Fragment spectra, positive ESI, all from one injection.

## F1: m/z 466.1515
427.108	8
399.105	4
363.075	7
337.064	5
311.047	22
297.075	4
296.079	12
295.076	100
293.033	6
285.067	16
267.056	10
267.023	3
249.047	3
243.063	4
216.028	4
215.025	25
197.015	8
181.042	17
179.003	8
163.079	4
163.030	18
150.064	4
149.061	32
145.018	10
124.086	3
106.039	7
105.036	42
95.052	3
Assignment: Unassigned. Elutes at 402 s.

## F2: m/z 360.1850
215.025	13
197.015	9
179.003	5
164.081	9
163.077	100	C10H11O2+ (loss of C10H15NO3)
106.038	6
105.035	91	C7H5O+
Assignment: Tentative composition C20H26NO5+. This ion alone may not settle the call. Elutes at 404 s.

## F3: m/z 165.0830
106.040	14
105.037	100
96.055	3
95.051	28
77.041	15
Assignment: Tentative composition C10H11O2+. The selected precursor is its M+2 isotope peak. Elutes at 407 s.

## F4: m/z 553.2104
553.212	100	C28H34NaO10+ (precursor)
432.176	3
431.173	16
334.105	4
333.099	20	C17H17O7+
193.088	5	C11H13O3+
164.082	2
163.078	3
150.065	10
149.062	85	C9H9O2+
106.052	3
105.035	11	C7H5O+
Assignment: Likely formula C28H34O10 ([M+Na]+, ion C28H34NaO10+). Elutes at 407 s.
Candidates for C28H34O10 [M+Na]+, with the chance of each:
- bis[2-(2-benzoyloxyethoxy)ethyl] hexanedioate, O=C(CCCCC(=O)OCCOCCOC(=O)c1ccccc1)OCCOCCOC(=O)c1ccccc1: 30%
- not listed: 70%

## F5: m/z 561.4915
561.491	100	C36H65O4+ (precursor)
559.387	7
544.487	4
543.480	11	C36H63O3+ (loss of H2O)
525.471	3	C36H61O2+ (loss of 2 H2O)
463.383	6	C29H51O4+ (loss of C7H14)
451.233	6
449.366	6	C28H49O4+ (loss of C8H16)
433.408	5	C29H53O2+ (loss of C7H12O2)
419.390	8	C28H51O2+ (loss of C8H14O2)
405.374	5	C27H49O2+ (loss of C9H16O2)
391.361	4	C26H47O2+ (loss of C10H18O2)
321.280	8	C21H37O2+
307.265	10	C20H35O2+
293.247	5	C19H33O2+
291.234	5	C19H31O2+
247.208	7	C17H27O+
195.138	3	C12H19O2+
177.114	8
165.093	5	C10H13O2+
147.081	4	C10H11O+
133.087	18
124.082	7
121.066	16	C8H9O+
109.101	4	C8H13+
102.069	6
95.087	6	C7H11+
89.061	10
Assignment: Ion formula C36H65O4+; adduct and structure open. This scan alone may not settle the call. Elutes at 412 s.

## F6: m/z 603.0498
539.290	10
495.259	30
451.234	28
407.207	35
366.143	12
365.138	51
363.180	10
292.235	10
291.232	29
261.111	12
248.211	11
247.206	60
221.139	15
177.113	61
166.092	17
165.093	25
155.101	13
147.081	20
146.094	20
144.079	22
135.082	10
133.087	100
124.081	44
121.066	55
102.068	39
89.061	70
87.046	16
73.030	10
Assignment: Fragments with one fitting formula: 89.061 C4H9O2+, 87.046 C4H7O2+, 73.030 C3H5O2+. Elutes at 412 s.

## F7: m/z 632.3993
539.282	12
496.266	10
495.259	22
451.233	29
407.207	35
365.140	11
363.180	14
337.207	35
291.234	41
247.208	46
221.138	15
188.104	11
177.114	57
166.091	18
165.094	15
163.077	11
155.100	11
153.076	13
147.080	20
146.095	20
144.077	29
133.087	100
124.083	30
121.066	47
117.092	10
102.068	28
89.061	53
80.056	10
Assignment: Fragments with one fitting formula: 89.061 C4H9O2+. Elutes at 412 s.

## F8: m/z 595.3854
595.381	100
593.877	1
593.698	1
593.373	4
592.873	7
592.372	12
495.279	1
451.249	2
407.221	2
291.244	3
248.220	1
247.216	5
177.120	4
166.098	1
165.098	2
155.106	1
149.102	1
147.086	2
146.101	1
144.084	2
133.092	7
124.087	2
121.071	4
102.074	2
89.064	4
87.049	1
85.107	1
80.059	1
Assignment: Tentative composition C31H56NaO9+. This scan alone may not settle the call. Elutes at 421 s.

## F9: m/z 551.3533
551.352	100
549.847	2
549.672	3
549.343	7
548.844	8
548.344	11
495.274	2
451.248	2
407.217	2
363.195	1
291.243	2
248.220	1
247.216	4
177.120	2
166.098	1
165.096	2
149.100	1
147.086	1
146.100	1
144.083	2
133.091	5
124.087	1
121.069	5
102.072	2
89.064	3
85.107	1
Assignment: Tentative composition C29H52NaO8+. This ion alone may not settle the call. Elutes at 423 s.

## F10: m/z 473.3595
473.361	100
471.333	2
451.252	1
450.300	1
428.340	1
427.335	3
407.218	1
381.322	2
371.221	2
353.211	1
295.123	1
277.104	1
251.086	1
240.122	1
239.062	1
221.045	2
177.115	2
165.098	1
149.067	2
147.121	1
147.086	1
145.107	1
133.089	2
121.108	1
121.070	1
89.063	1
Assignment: Tentative composition C30H49O4+. This scan alone may not settle the call. Elutes at 429 s.

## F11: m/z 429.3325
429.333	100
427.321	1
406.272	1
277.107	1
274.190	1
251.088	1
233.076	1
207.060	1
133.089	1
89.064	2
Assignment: Tentative composition C23H45N2O5+. This ion alone may not settle the call. Elutes at 441 s.

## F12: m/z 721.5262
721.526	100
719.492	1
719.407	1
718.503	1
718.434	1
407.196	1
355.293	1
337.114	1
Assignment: Tentative composition C40H74NaO9+. This ion alone may not settle the call. Elutes at 466 s.

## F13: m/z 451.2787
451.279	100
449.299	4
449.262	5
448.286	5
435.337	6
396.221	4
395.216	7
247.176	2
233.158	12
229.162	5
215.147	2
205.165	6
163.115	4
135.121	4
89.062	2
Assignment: Tentative composition C27H40NaO4+. This ion alone may not settle the call. Elutes at 469 s.

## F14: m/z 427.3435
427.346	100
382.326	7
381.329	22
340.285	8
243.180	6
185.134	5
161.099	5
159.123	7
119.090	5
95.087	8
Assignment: Formula candidates: C26H43N4O+, score 0.10. Fragments with one fitting formula: 95.087 C7H11+. Elutes at 481 s.

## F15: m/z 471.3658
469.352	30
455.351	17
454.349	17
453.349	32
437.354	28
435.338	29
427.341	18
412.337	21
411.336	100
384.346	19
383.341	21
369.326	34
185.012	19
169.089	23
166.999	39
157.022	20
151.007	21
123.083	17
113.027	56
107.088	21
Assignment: Tentative composition C27H51O6+. This scan alone may not settle the call. Elutes at 481 s.

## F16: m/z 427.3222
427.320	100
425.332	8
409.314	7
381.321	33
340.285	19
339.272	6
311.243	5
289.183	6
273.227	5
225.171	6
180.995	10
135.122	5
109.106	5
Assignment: Ion formula C28H43O3+; adduct and structure open. This scan alone may not settle the call. Elutes at 484 s.

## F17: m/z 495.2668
495.266	76	C30H40O4P+ (precursor)
493.341	100
493.235	4
442.228	10
441.221	48	C26H34O4P+ (loss of C4H6)
440.204	4
439.206	24	C26H32O4P+ (loss of C4H8)
393.198	9
386.158	5
385.157	21	C22H26O4P+ (loss of C8H14)
384.156	4
366.206	7
365.203	20
329.092	7	C18H18O4P+ (loss of C12H22)
283.179	4
269.141	4
251.037	6
133.089	11
89.063	12
Assignment: Tentative composition C30H40O4P+. This scan alone may not settle the call. Elutes at 485 s.
Candidates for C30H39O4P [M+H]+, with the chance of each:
- tris(4-tert-butylphenyl) phosphate, CC(C)(C)c1ccc(OP(=O)(Oc2ccc(C(C)(C)C)cc2)Oc2ccc(C(C)(C)C)cc2)cc1: 25%
- tris[4-(2-methylpropyl)phenyl] phosphate, CC(C)Cc1ccc(OP(=O)(Oc2ccc(CC(C)C)cc2)Oc2ccc(CC(C)C)cc2)cc1: 9%
- Tris(tert-butylphenyl) phosphate, CC(C)(C)c1ccccc1OP(=O)(Oc1ccccc1C(C)(C)C)Oc1ccccc1C(C)(C)C: 4%
- not listed: 62%

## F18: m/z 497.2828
497.284	100	C28H43NaO4P+ (precursor)
495.363	9
495.270	15
494.577	4
494.340	10
443.228	3
442.223	11
441.221	48	C24H35NaO4P+ (loss of C4H8)
439.200	5	C24H33NaO4P+ (loss of C4H10)
386.158	5
385.156	16	C20H27NaO4P+ (loss of C8H16)
365.201	6
329.093	7	C16H19NaO4P+ (loss of C12H24)
277.221	3
269.143	6
261.116	3
139.077	4
135.118	3	C10H15+
133.088	3
Assignment: [M+Na]+ of C28H43O4P; best candidate, uncertain: bis(2,4-ditert-butylphenyl) hydrogen phosphate, CC(C)(C)c1ccc(OP(=O)(O)Oc2ccc(C(C)(C)C)cc2C(C)(C)C)c(C(C)(C)C)c1. Class: Organic phosphoric acids and derivatives. This ion alone may not settle the call. Elutes at 489 s.

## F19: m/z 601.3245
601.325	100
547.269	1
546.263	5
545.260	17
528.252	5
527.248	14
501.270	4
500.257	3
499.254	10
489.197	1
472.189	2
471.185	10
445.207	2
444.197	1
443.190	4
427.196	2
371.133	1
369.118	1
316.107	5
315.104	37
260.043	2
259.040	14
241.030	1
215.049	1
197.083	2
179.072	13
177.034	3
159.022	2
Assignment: Formula candidates: C30H49O12+, score 0.19. Neutral losses: C4H8 to 545.260. Elutes at 491 s.

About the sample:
Organism or sample type: Homo sapiens
Mass spectrometer: maXis
Preparation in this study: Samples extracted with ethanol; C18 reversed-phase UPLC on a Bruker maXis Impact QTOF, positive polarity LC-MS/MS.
Method: C18 RP-UPLC maXis Impact positive mode
Clinical group: healthy late preterm infant
Material: skin swab
